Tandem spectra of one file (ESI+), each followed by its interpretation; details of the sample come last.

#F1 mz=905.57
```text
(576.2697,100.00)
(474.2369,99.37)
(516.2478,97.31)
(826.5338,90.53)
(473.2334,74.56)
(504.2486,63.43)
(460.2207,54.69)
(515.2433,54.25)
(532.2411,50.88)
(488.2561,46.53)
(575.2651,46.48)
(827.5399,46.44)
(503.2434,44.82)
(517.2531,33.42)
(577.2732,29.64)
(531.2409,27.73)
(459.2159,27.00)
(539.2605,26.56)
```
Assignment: Likely formula C55H74N4O7 ([M+H]+, ion C55H75N4O7+). The selected precursor is its M+2 isotope peak. (p = 0.79). Elutes at 648 s.

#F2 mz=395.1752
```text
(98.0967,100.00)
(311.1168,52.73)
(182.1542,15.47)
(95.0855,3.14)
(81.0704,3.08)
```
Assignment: Fragments with one fitting formula: 98.0967 C6H12N+. Elutes at 649 s.

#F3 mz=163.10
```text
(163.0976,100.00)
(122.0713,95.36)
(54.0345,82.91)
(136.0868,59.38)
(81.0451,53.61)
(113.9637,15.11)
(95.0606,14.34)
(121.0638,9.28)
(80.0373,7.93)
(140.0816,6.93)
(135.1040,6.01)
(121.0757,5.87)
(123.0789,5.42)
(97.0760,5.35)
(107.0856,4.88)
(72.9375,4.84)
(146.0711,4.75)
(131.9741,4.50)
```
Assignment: Fragments with one fitting formula: 107.0856 C8H11+, 95.0606 C5H7N2+, 81.0451 C4H5N2+, 54.0345 C3H4N+. Elutes at 649 s.

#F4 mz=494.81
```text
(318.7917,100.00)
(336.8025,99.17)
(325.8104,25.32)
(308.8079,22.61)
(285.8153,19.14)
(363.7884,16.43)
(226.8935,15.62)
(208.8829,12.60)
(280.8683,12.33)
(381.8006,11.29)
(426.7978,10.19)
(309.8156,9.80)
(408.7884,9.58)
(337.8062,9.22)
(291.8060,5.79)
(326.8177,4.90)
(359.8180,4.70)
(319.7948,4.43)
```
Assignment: Likely inorganic or metal-containing ion. (p = 0.80). Elutes at 649 s.

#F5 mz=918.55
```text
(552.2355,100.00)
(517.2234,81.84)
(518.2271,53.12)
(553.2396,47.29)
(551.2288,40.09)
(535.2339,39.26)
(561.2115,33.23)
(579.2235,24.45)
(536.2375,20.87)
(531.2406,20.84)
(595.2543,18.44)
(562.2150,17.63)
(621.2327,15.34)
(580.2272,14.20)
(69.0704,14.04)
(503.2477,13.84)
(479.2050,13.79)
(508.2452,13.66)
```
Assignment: Ion formula probably C55H73N4O8+. Class: Tetrapyrroles and derivatives. The selected precursor is its M+1 isotope peak. (p = 0.71). Elutes at 649 s.

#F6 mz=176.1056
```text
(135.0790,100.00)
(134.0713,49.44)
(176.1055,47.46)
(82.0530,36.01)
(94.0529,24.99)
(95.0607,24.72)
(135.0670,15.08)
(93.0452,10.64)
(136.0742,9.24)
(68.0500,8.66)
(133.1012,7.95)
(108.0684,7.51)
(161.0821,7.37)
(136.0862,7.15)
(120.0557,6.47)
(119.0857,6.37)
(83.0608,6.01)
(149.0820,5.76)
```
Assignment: Fragments with one fitting formula: 161.0821 C8H9N4+, 135.0670 C6H7N4+, 134.0713 C7H8N3+, 120.0557 C6H6N3+, 119.0857 C9H11+, 68.0500 C4H6N+. Elutes at 650 s.

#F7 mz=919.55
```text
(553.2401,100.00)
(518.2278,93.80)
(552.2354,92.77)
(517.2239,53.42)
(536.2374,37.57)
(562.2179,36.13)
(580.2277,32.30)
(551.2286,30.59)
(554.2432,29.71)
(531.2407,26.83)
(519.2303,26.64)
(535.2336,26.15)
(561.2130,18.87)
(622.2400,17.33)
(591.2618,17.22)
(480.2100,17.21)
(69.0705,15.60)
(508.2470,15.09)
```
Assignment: Ion formula probably C55H73N4O8+. The selected precursor is its M+2 isotope peak. (p = 0.66). Elutes at 650 s.

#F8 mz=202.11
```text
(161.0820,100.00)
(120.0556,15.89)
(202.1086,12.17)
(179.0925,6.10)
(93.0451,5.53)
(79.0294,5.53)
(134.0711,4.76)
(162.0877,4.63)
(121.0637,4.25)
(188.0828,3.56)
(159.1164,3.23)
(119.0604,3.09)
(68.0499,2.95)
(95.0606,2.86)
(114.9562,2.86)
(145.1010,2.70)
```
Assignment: Fragments with one fitting formula: 120.0556 C6H6N3+, 93.0451 C5H5N2+, 79.0294 C4H3N2+. Elutes at 651 s.

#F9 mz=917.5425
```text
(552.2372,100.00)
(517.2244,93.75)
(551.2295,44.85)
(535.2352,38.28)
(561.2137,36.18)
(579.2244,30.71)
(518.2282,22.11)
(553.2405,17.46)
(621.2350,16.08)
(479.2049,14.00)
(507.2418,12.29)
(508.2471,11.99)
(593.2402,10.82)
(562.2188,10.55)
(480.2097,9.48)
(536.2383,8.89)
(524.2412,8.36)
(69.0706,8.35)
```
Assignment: Fragments with one fitting formula: 69.0706 C5H9+. Elutes at 652 s.

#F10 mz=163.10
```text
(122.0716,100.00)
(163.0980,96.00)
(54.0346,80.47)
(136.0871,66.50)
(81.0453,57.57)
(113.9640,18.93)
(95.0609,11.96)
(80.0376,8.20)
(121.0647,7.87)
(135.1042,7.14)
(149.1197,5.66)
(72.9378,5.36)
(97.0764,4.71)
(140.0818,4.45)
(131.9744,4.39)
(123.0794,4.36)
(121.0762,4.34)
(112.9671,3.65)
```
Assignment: Fragments with one fitting formula: 136.0871 C7H10N3+, 122.0716 C6H8N3+, 121.0647 C8H9O+, 95.0609 C5H7N2+, 81.0453 C4H5N2+. Elutes at 652 s.

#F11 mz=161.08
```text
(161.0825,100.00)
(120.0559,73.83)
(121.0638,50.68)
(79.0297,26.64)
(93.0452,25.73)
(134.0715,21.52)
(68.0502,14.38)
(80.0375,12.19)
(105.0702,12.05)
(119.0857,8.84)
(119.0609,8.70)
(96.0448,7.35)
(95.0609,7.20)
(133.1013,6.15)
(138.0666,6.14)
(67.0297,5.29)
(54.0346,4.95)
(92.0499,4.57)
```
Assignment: Fragments with one fitting formula: 96.0448 C5H6NO+, 95.0609 C5H7N2+, 93.0452 C5H5N2+, 92.0499 C6H6N+, 79.0297 C4H3N2+, 68.0502 C4H6N+, 67.0297 C3H3N2+, 54.0346 C3H4N+. Elutes at 652 s.

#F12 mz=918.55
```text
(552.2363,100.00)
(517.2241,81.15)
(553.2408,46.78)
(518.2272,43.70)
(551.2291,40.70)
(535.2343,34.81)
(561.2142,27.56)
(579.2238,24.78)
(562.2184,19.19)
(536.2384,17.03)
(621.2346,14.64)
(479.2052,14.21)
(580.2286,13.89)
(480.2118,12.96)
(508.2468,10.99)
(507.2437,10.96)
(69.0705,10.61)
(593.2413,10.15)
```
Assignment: Ion formula probably C55H73N4O8+. Class: Tetrapyrroles and derivatives. The selected precursor is its M+1 isotope peak. (p = 0.69). Elutes at 653 s.

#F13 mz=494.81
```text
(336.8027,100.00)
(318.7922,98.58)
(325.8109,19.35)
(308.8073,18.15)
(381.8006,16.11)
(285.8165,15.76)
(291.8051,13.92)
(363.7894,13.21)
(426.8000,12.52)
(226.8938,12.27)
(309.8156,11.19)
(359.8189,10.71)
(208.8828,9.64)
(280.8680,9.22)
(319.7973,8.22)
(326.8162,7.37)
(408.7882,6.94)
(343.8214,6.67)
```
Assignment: Likely inorganic or metal-containing ion. (p = 0.80). Elutes at 653 s.

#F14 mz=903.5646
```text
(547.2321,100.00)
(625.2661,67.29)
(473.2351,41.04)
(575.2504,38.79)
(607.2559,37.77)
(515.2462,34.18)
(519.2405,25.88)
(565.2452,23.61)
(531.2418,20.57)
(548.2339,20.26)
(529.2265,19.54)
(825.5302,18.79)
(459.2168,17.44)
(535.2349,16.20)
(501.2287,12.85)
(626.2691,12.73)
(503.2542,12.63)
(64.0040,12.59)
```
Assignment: Unknown. Elutes at 653 s.

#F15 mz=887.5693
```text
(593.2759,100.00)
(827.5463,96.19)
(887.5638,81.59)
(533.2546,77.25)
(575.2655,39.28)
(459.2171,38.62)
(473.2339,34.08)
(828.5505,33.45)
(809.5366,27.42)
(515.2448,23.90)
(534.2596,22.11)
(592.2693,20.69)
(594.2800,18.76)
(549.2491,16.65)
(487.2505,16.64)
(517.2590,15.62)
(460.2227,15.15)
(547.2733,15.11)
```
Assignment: Not annotated. Elutes at 653 s.

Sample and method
Species: Euphorbiaceae
Mass spectrometer: Q-Exactive Plus
Preparation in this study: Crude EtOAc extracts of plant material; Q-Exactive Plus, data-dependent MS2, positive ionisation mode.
Material: plant crude extract
Method: Q-Exactive Plus, ddMS2, positive mode
Setting: New Caledonia
Extract: ethyl acetate
Title: New Caledonian Euphorbiaceae part1
Keywords: euphorbiaceae, new-caledonia
Accession: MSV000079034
